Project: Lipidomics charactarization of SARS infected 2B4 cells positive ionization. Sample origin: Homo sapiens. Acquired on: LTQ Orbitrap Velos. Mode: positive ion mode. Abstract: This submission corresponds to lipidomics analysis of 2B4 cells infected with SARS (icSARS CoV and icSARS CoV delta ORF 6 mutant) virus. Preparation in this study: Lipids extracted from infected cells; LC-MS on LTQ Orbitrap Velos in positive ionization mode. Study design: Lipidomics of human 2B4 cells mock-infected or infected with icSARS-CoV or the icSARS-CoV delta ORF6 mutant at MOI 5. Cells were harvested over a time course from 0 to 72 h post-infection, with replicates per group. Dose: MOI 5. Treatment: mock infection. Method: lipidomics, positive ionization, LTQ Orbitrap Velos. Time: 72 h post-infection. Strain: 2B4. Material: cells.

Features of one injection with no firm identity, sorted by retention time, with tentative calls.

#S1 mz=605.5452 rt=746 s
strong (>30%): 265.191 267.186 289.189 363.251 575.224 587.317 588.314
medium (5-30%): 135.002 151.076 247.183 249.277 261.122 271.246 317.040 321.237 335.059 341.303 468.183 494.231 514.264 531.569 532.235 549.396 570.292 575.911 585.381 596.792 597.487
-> The ion is C39H73O4+. A better scan would help confirm this. Some main peaks are unassigned, so the spectrum may be mixed.

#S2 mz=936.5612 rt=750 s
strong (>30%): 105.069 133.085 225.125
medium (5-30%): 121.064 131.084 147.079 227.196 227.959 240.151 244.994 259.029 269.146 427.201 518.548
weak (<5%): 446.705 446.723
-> Fragments with one fitting formula: 133.085 C6H13O3+, 131.084 C10H11+, 105.069 C8H9+. Often a marker: 133.085 (polyethylene glycol unit); isomers are possible.

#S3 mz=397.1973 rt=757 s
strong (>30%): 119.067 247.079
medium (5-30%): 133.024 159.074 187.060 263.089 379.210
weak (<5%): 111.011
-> Ion formula probably C24H29O5+. A better scan would help confirm this. Some main peaks are unassigned, so the spectrum may be mixed.

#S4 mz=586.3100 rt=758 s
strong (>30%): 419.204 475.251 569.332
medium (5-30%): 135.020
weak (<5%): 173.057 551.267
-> The ion is C36H44NO6+. A better scan would help confirm this. Some main peaks are unassigned, so the spectrum may be mixed.

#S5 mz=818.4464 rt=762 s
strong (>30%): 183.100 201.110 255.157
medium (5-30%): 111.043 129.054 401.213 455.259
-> Likely formula C40H64O16 ([M+NH4]+, ion C40H68NO16+).
Candidates for C40H64O16 [M+NH4]+, with the chance of each: O=C1CCCCC(=O)OCCCCOC(=O)CCCCC(=O)OCCCCOC(=O)CCCCC(=O)OCCCCOC(=O)CCCCC(=O)OCCCCO1 0.35 | other 0.65

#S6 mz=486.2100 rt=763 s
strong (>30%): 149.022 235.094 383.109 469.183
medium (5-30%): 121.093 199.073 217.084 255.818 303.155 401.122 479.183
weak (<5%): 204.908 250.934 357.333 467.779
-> Losses from the precursor: NH3 to 469.183. Likely formula C26H28O8 ([M+NH4]+, ion C26H32NO8+).
Candidates for C26H28O8 [M+NH4]+, with the chance of each: CC1(C)COC(=O)c2ccc(cc2)C(=O)OCC(C)(C)COC(=O)c2ccc(cc2)C(=O)OC1 0.23 | CC1(C)COC(=O)c2cccc(c2)C(=O)OCC(C)(C)COC(=O)c2cccc(c2)C(=O)OC1 0.20 | CC1(C)COC(=O)c2ccccc2C(=O)OCC(C)(C)COC(=O)c2ccccc2C(=O)OC1 0.17 | O=C1OCCCCCOC(=O)c2ccc(cc2)C(=O)OCCCCCOC(=O)c2ccc1cc2 0.04 | other 0.36

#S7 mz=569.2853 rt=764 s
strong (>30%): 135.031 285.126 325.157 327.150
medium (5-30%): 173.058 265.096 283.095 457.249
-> Tentatively CC(C)(c1ccc(O)cc1)c1ccc(OCC(O)COc2ccc(C(C)(C)c3ccc(OCC4CO4)cc3)cc2)cc1 or a related isomer (C36H40O6, [M+H]+). Class: Benzene and substituted derivatives. A better scan would help confirm this.
Candidates for C36H40O6 [M+H]+, with the chance of each: CC1(C)c2ccc(cc2)OCC(O)COc2ccc(cc2)C(C)(C)c2ccc(cc2)OCC(O)COc2ccc1cc2 0.22 | CC(C)(c1ccc(O)cc1)c1ccc(OCC(O)COc2ccc(C(C)(C)c3ccc(OCC4CO4)cc3)cc2)cc1 0.18 | other 0.60

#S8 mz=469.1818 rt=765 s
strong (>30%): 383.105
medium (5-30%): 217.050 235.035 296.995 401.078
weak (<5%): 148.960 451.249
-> Ion formula probably C26H29O8+. Another ion of the same compound would help confirm this. Some main peaks are unassigned, so the spectrum may be mixed.

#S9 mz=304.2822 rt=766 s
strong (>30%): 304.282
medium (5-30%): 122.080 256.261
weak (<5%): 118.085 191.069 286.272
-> Tentatively N,N-bis(2-hydroxyethyl)tridecan-1-amine oxide, CCCCCCCCCCCCC[N+]([O-])(CCO)CCO or a related isomer (C17H37NO3, [M+H]+). Class: Organonitrogen compounds.
Candidates for C17H37NO3 [M+H]+, with the chance of each: N,N-bis(2-hydroxyethyl)tridecan-1-amine oxide, CCCCCCCCCCCCC[N+]([O-])(CCO)CCO 0.69 | other 0.31

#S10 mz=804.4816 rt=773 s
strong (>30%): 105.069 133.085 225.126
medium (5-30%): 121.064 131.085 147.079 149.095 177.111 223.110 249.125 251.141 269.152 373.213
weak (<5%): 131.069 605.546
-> Fragments with one fitting formula: 133.085 C6H13O3+, 121.064 C8H9O+, 105.069 C8H9+. Often a marker: 133.085 (polyethylene glycol unit); isomers are possible.

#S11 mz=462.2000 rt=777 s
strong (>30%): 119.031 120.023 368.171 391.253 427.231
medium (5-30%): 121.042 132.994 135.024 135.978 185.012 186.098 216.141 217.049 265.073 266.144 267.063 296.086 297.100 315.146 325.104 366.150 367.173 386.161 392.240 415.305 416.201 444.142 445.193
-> Ion formula probably C26H28N3O5+. A better scan would help confirm this. Some main peaks are unassigned, so the spectrum may be mixed.

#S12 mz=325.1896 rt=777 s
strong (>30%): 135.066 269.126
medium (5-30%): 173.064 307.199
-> Losses from the precursor: C4H8 to 269.126. Formula candidates: C20H25N2O2+ (score 0.39, explains 46%).

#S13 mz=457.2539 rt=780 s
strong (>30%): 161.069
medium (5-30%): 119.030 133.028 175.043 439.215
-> Ion formula probably C27H37O6+. A better scan would help confirm this. Some main peaks are unassigned, so the spectrum may be mixed.

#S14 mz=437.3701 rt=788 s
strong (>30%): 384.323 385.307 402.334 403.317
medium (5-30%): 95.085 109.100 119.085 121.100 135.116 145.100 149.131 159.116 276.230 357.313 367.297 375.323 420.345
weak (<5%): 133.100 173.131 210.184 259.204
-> Losses from the precursor: H2O + NH3 to 402.334. Ion formula probably C26H49N2O3+. A better scan would help confirm this.

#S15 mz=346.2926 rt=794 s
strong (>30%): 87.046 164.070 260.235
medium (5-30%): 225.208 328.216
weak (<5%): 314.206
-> The ion is C19H40NO4+. A better scan would help confirm this. Some main peaks are unassigned, so the spectrum may be mixed.

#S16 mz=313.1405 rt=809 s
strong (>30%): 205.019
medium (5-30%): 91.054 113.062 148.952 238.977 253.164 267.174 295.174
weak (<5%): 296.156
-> The ion is C19H21O4+. A better scan would help confirm this. Some main peaks are unassigned, so the spectrum may be mixed.

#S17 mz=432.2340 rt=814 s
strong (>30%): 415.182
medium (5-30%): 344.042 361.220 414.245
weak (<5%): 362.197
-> Ion formula probably C24H34NO6+. A better scan would help confirm this. Some main peaks are unassigned, so the spectrum may be mixed.

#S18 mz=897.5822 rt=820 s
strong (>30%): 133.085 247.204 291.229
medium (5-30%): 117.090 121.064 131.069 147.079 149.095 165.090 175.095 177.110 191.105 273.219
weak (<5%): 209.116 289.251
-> Fragments with one fitting formula: 133.085 C6H13O3+, 131.069 C6H11O3+, 121.064 C8H9O+. Often a marker: 133.085 (polyethylene glycol unit); isomers are possible.

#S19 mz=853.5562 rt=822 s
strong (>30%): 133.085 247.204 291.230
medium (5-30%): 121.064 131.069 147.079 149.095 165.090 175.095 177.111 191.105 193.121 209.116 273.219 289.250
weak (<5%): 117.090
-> Fragments with one fitting formula: 133.085 C6H13O3+, 131.069 C6H11O3+, 121.064 C8H9O+. Often a marker: 133.085 (polyethylene glycol unit); isomers are possible.
